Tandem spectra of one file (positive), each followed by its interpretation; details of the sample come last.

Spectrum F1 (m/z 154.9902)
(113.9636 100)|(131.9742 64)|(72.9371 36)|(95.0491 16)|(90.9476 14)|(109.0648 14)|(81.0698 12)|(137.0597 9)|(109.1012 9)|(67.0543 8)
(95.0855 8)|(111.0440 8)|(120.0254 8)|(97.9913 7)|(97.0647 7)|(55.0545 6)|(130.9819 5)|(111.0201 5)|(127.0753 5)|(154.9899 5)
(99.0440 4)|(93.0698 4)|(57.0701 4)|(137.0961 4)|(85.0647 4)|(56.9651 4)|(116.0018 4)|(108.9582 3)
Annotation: Likely iron adduct ion: FeC4H7N2O+. Estimated probability 0.89. Observed at 0.7 min.

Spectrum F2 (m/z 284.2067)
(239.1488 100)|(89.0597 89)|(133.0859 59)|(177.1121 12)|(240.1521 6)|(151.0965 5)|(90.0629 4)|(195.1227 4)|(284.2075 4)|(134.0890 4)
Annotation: Tentatively 3,6,9,12,15-Pentaoxaheptadecan-1-ol, CCOCCOCCOCCOCCOCCO (C12H26O6, [M+NH4]+). Estimated probability 0.54. Observed at 0.7 min.
Chance of each structure for C12H26O6 [M+NH4]+: 3,6,9,12,15-Pentaoxaheptadecan-1-ol, CCOCCOCCOCCOCCOCCO: 54% | none of these: 46%
Assigned peaks: 89.0597 C4H9O2+ | 133.0859 C6H13O3+ | 151.0965 C6H15O4+ | 195.1227 C8H19O5+ | 239.1488 C10H23O6+ | 284.2075 C12H30NO6+ (precursor)

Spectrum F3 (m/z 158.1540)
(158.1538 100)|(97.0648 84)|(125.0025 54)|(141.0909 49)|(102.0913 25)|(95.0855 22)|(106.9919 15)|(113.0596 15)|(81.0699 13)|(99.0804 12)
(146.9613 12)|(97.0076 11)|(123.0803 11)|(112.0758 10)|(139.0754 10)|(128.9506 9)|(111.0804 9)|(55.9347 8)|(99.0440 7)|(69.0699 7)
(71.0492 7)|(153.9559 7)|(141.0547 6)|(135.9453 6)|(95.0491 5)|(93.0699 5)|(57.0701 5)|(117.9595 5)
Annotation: Ion C9H20NO+, likely [M+H]+ of C9H19NO; structure open. Some main peaks are unassigned, so the spectrum may be mixed. Observed at 0.7 min.

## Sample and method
Instrument: Q Exactive
Study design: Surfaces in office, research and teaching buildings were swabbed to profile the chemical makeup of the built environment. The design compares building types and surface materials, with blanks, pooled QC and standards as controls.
Run type: pooled QC
Method: C18 positive ESI Q Exactive Plus
Data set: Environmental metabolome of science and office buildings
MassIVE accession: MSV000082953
